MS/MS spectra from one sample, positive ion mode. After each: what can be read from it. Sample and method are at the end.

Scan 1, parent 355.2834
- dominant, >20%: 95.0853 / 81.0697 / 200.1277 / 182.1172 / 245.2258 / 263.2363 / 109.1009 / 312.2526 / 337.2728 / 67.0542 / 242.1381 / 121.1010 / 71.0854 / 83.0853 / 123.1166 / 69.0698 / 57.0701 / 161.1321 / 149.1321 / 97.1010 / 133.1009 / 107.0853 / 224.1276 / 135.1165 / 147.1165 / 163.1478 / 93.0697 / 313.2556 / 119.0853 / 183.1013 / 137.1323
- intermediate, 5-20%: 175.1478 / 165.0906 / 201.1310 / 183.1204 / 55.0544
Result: Tentatively the lipid MG 18:2 (C21H38O4, [M+H]+). Estimated probability 0.52. RT = 6.6 min.
Peaks: 55.0544 C4H7+; 57.0701 C4H9+; 67.0542 C5H7+; 69.0698 C5H9+; 71.0854 C5H11+; 81.0697 C6H9+; 83.0853 C6H11+; 93.0697 C7H9+; 95.0853 C7H11+; 97.1010 C7H13+; 107.0853 C8H11+; 109.1009 C8H13+; 119.0853 C9H11+; 121.1010 C9H13+; 123.1166 C9H15+; 133.1009 C10H13+; 135.1165 C10H15+; 137.1323 C10H17+; 147.1165 C11H15+; 149.1321 C11H17+; 161.1321 C12H17+; 163.1478 C12H19+; 165.0906 C10H13O2+; 175.1478 C13H19+; 183.1013 C10H15O3+; 245.2258 C18H29+; 263.2363 C18H31O+ loss of C3H8O3; 337.2728 C21H37O3+ loss of H2O

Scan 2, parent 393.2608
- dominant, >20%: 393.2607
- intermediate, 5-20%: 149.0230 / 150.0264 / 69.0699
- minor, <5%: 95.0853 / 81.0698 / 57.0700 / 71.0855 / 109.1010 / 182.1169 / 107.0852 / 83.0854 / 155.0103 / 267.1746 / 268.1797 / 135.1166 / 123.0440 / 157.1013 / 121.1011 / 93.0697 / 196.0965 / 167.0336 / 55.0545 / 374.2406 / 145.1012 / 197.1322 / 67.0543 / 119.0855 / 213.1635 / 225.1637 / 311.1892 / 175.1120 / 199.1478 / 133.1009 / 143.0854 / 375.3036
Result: Likely formula C21H38O5 ([M+Na]+, ion C21H38NaO5+). Estimated probability 0.73. RT = 6.6 min.
Peaks: 55.0545 C4H7+; 57.0700 C4H9+; 67.0543 C5H7+; 69.0699 C5H9+; 71.0855 C5H11+; 81.0698 C6H9+; 83.0854 C6H11+; 93.0697 C7H9+; 95.0853 C7H11+; 107.0852 C8H11+; 109.1010 C8H13+; 119.0855 C9H11+; 121.1011 C9H13+; 123.0440 C7H7O2+; 133.1009 C10H13+; 135.1166 C10H15+; 143.0854 C11H11+; 145.1012 C11H13+; 157.1013 C12H13+; 175.1120 C12H15O+; 197.1322 C15H17+; 199.1478 C15H19+; 213.1635 C16H21+; 393.2607 C21H38NaO5+ precursor

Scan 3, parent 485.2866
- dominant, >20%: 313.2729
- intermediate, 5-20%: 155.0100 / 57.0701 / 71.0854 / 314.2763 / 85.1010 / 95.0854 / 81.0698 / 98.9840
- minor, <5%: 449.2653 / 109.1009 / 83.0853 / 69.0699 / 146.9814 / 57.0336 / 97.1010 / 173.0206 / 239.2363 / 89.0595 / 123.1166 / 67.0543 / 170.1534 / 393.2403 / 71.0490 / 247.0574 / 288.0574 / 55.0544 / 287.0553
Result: Tentatively the lipid LPG 16:0 (C22H45O9P, [M+H]+). Estimated probability 0.67. RT = 6.5 min.
Peaks: 57.0701 C4H9+; 71.0854 C5H11+; 81.0698 C6H9+; 83.0853 C6H11+; 85.1010 C6H13+; 95.0854 C7H11+; 98.9840 H4O4P+; 109.1009 C8H13+; 155.0100 C3H8O5P+; 313.2729 C19H37O3+; 449.2653 C22H42O7P+ loss of 2 H2O

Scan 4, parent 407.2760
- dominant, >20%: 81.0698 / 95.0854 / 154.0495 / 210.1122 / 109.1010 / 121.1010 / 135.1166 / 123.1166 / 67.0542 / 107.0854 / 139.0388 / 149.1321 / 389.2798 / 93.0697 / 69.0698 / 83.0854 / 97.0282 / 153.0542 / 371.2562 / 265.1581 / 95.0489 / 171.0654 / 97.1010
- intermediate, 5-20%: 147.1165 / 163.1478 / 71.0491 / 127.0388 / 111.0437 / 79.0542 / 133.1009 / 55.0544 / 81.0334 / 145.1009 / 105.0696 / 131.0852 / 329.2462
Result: Tentative composition C22H40NaO5+. Another ion of the same compound would help confirm this. Estimated probability 0.88. RT = 6.5 min.
Peaks: 55.0544 C4H7+; 67.0542 C5H7+; 69.0698 C5H9+; 71.0491 C4H7O+; 79.0542 C6H7+; 81.0334 C5H5O+; 81.0698 C6H9+; 83.0854 C6H11+; 93.0697 C7H9+; 95.0489 C6H7O+; 95.0854 C7H11+; 97.0282 C5H5O2+; 97.1010 C7H13+; 105.0696 C8H9+; 107.0854 C8H11+; 109.1010 C8H13+; 111.0437 C6H7O2+; 121.1010 C9H13+; 123.1166 C9H15+; 127.0388 C6H7O3+; 131.0852 C10H11+; 133.1009 C10H13+; 135.1166 C10H15+; 139.0388 C7H7O3+; 145.1009 C11H13+; 147.1165 C11H15+; 149.1321 C11H17+; 153.0542 C8H9O3+; 163.1478 C12H19+; 171.0654 C8H11O4+; 329.2462 C22H33O2+ loss of H7NaO3

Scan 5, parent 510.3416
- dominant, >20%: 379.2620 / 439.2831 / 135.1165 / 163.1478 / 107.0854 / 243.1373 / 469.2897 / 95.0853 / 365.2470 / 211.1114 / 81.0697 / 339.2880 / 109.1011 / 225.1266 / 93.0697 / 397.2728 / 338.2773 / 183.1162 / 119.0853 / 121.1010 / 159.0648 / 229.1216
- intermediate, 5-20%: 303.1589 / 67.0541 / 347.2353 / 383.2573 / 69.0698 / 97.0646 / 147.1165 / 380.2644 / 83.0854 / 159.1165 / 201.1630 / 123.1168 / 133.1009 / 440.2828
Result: Ranked ion formulas (unconfirmed): C28H48NO7+ 0.81. Assuming C28H48NO7+: fragment formulas: 439.2831 C28H39O4+, 397.2728 C26H37O3+, 383.2573 C25H35O3+, 379.2620 C26H35O2+, 365.2470 C25H33O2+, 347.2353 C25H31O+, 339.2880 C21H39O3+, 243.1373 C16H19O2+, 229.1216 C15H17O2+, 225.1266 C16H17O+, 211.1114 C15H15O+, 201.1630 C15H21+, 183.1162 C14H15+, 163.1478 C12H19+, 159.1165 C12H15+, 159.0648 C7H11O4+, 147.1165 C11H15+, 135.1165 C10H15+, 133.1009 C10H13+, 123.1168 C9H15+, 121.1010 C9H13+, 119.0853 C9H11+, 109.1011 C8H13+, 107.0854 C8H11+, 97.0646 C6H9O+, 95.0853 C7H11+, 93.0697 C7H9+, 83.0854 C6H11+, 81.0697 C6H9+, 69.0698 C5H9+, 67.0541 C5H7+. RT = 6.5 min

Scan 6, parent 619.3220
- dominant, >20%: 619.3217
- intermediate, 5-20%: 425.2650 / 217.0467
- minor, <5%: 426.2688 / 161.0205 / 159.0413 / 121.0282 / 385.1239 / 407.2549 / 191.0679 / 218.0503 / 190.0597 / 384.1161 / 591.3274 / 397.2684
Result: Likely formula C35H48O8 ([M+Na]+, ion C35H48NaO8+). Estimated probability 0.73. RT = 6.5 min.
Peaks: 121.0282 C7H5O2+; 159.0413 C8H8NaO2+; 161.0205 C7H6NaO3+; 191.0679 C9H12NaO3+; 217.0467 C10H10NaO4+; 385.1239 C19H22NaO7+; 407.2549 C25H36NaO3+; 425.2650 C25H38NaO4+; 619.3217 C35H48NaO8+ precursor

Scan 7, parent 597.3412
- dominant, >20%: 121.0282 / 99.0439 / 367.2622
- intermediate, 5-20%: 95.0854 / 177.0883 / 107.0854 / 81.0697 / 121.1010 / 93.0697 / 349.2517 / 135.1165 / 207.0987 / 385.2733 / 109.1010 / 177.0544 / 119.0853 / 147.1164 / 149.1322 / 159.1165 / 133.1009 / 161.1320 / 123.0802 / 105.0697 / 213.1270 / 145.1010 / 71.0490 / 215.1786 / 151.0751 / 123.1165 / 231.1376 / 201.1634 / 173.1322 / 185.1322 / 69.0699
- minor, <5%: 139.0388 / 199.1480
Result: Tentative composition C35H49O8+. Estimated probability 0.77. RT = 6.5 min.
Peaks: 69.0699 C5H9+; 71.0490 C4H7O+; 81.0697 C6H9+; 93.0697 C7H9+; 95.0854 C7H11+; 99.0439 C5H7O2+; 105.0697 C8H9+; 107.0854 C8H11+; 109.1010 C8H13+; 119.0853 C9H11+; 121.0282 C7H5O2+; 121.1010 C9H13+; 123.0802 C8H11O+; 123.1165 C9H15+; 133.1009 C10H13+; 135.1165 C10H15+; 139.0388 C7H7O3+; 145.1010 C11H13+; 147.1164 C11H15+; 149.1322 C11H17+; 151.0751 C9H11O2+; 159.1165 C12H15+; 161.1320 C12H17+; 173.1322 C13H17+; 177.0544 C10H9O3+; 185.1322 C14H17+; 199.1480 C15H19+; 201.1634 C15H21+; 213.1270 C15H17O+; 215.1786 C16H23+; 231.1376 C15H19O2+; 349.2517 C25H33O+; 367.2622 C25H35O2+; 385.2733 C25H37O3+

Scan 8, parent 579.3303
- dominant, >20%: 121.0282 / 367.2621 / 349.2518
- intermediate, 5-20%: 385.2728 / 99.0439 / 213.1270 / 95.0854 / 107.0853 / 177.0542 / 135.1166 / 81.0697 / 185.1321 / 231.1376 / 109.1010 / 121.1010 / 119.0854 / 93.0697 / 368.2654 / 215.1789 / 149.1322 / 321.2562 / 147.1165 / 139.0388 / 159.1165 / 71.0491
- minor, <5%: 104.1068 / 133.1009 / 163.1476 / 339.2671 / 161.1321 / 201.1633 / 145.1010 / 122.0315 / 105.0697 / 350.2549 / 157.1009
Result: Tentative composition C35H47O7+. Estimated probability 0.81. RT = 6.5 min.
Peaks: 71.0491 C4H7O+; 81.0697 C6H9+; 93.0697 C7H9+; 95.0854 C7H11+; 99.0439 C5H7O2+; 107.0853 C8H11+; 109.1010 C8H13+; 119.0854 C9H11+; 121.0282 C7H5O2+; 121.1010 C9H13+; 133.1009 C10H13+; 135.1166 C10H15+; 139.0388 C7H7O3+; 145.1010 C11H13+; 147.1165 C11H15+; 149.1322 C11H17+; 159.1165 C12H15+; 161.1321 C12H17+; 163.1476 C12H19+; 177.0542 C10H9O3+; 185.1321 C14H17+; 201.1633 C15H21+; 213.1270 C15H17O+; 215.1789 C16H23+; 231.1376 C15H19O2+; 321.2562 C24H33+; 339.2671 C24H35O+; 349.2518 C25H33O+; 367.2621 C25H35O2+; 385.2728 C25H37O3+

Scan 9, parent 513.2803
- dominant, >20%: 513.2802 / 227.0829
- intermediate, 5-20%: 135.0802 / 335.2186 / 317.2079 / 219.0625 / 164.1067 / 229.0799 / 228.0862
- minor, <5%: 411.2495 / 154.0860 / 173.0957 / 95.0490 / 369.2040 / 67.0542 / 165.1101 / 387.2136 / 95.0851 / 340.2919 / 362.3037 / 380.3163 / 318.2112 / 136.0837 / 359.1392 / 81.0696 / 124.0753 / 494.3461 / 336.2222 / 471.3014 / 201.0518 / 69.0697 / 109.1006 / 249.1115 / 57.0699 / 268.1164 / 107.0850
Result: Likely formula C28H42O7 ([M+Na]+, ion C28H42NaO7+). A better scan would help confirm this. Estimated probability 0.72. RT = 6.6 min.
Peaks: 67.0542 C5H7+; 81.0696 C6H9+; 95.0490 C6H7O+; 95.0851 C7H11+; 135.0802 C9H11O+; 173.0957 C12H13O+; 219.0625 C10H12NaO4+; 317.2079 C18H30NaO3+; 335.2186 C18H32NaO4+; 387.2136 C21H32NaO5+; 411.2495 C24H36NaO4+; 513.2802 C28H42NaO7+ precursor

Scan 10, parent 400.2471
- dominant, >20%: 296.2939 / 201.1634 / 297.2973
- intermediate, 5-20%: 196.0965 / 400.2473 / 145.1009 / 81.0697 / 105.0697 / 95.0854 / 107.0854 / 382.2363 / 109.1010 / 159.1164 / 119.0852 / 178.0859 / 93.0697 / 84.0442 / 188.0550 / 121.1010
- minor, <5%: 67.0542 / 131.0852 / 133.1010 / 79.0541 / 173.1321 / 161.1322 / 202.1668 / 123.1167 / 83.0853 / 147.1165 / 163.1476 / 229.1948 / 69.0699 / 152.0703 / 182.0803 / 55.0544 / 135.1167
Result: Likely formula C24H33NO4 ([M+H]+, ion C24H34NO4+). Some main peaks are unassigned, so the spectrum may be mixed. RT = 6.4 min

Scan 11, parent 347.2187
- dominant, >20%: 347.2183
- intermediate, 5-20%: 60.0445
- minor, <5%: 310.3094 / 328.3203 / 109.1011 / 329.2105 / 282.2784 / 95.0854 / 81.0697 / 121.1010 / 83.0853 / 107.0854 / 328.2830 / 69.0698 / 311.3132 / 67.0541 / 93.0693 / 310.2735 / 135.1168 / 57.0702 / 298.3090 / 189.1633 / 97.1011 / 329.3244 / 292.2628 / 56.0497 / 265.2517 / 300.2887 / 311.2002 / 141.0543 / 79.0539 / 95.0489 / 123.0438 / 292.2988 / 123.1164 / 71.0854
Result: Composition C19H32NaO4+; not identified further. Another ion of the same compound would help confirm this. RT = 6.6 min

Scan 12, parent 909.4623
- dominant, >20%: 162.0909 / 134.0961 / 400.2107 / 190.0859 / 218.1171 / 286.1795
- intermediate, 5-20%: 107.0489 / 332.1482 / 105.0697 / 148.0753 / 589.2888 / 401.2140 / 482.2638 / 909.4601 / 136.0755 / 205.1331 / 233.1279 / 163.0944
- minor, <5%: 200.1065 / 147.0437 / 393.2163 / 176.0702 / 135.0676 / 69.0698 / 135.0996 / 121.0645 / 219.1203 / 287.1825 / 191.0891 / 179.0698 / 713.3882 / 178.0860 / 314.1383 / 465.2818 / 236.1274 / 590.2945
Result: Small ions: 136.0755 C8H10NO+, 134.0961 C9H12N+, 107.0489 C7H7O+, 105.0697 C8H9+. RT = 6.4 min

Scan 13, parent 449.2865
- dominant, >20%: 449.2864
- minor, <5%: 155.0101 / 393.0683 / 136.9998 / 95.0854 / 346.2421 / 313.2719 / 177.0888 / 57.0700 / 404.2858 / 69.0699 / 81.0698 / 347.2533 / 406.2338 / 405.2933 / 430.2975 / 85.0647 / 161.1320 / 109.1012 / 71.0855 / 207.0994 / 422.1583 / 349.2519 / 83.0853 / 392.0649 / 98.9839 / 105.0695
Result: Tentative composition C24H42NaO6+. Estimated probability 0.58. RT = 6.4 min.
Peaks: 57.0700 C4H9+; 69.0699 C5H9+; 71.0855 C5H11+; 81.0698 C6H9+; 83.0853 C6H11+; 85.0647 C5H9O+; 95.0854 C7H11+; 105.0695 C8H9+; 109.1012 C8H13+; 161.1320 C12H17+; 177.0888 C9H14NaO2+; 207.0994 C10H16NaO3+; 449.2864 C24H42NaO6+ precursor

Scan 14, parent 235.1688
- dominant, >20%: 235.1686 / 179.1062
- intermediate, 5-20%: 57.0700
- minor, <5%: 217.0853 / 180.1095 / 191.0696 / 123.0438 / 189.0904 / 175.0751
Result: [M+H]+ of C15H22O2, probably 3,5-Ditert-butyl-4-hydroxybenzaldehyde, CC(C)(C)c1cc(C=O)cc(C(C)(C)C)c1O. Estimated probability 0.88. RT = 6.5 min.
Peaks: 57.0700 C4H9+ (*C(C)(C)C); 123.0438 C7H7O2+; 179.1062 C11H15O2+ (*c1cc(C=O)cc(C(C)(C)C)c1O); 235.1686 C15H23O2+ precursor
Possible structures for C15H22O2 [M+H]+ (probability): 3,5-Ditert-butyl-4-hydroxybenzaldehyde, CC(C)(C)c1cc(C=O)cc(C(C)(C)C)c1O (0.88); 3,5-Di-tert-butylsalicylaldehyde, CC(C)(C)c1cc(C=O)c(O)c(C(C)(C)C)c1 (0.06); other (0.06)

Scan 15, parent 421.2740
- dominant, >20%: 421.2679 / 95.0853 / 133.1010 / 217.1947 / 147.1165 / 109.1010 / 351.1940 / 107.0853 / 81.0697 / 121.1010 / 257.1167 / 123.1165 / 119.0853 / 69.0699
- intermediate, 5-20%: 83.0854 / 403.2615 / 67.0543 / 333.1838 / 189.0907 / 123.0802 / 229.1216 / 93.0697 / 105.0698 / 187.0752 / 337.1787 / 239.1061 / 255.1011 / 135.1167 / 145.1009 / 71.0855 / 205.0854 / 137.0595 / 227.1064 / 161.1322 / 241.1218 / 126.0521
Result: Ranked ion formulas (unconfirmed): C28H37O3+ 0.75. Assuming C28H37O3+: fragments: 403.2615 C28H35O2+, 351.1940 C23H27O3+, 337.1787 C22H25O3+, 333.1838 C23H25O2+, 257.1167 C16H17O3+, 255.1011 C16H15O3+, 241.1218 C16H17O2+, 239.1061 C16H15O2+, 229.1216 C15H17O2+, 227.1064 C15H15O2+, 217.1947 C16H25+, 205.0854 C12H13O3+, 189.0907 C12H13O2+, 187.0752 C12H11O2+, 161.1322 C12H17+, 147.1165 C11H15+, 145.1009 C11H13+, 137.0595 C8H9O2+, 135.1167 C10H15+, 133.1010 C10H13+, 123.1165 C9H15+, 123.0802 C8H11O+, 121.1010 C9H13+, 119.0853 C9H11+, 109.1010 C8H13+, 107.0853 C8H11+, 105.0698 C8H9+, 95.0853 C7H11+, 93.0697 C7H9+, 83.0854 C6H11+, 81.0697 C6H9+, 71.0855 C5H11+, 69.0699 C5H9+, 67.0543 C5H7+. RT = 6.4 min

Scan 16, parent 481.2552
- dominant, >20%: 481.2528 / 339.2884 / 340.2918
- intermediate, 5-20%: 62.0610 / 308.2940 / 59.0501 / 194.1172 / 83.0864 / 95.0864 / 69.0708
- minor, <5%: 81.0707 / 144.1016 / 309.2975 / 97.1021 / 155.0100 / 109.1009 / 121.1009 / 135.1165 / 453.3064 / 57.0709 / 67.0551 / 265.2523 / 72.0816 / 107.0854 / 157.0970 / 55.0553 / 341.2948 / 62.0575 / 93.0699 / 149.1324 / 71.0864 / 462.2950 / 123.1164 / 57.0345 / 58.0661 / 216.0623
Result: Composition C27H38NaO6+; not identified further. Another ion of the same compound would help confirm this. Some main peaks are unassigned, so the spectrum may be mixed. RT = 6.5 min

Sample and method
Species: Alternaria
Acquired on: Q Exactive
Method: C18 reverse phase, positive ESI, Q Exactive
Time: 3 weeks
Extract: ethyl acetate
Material: fungal culture extract
Dataset: Chemical and Genetic Fungal Diversity
Accession: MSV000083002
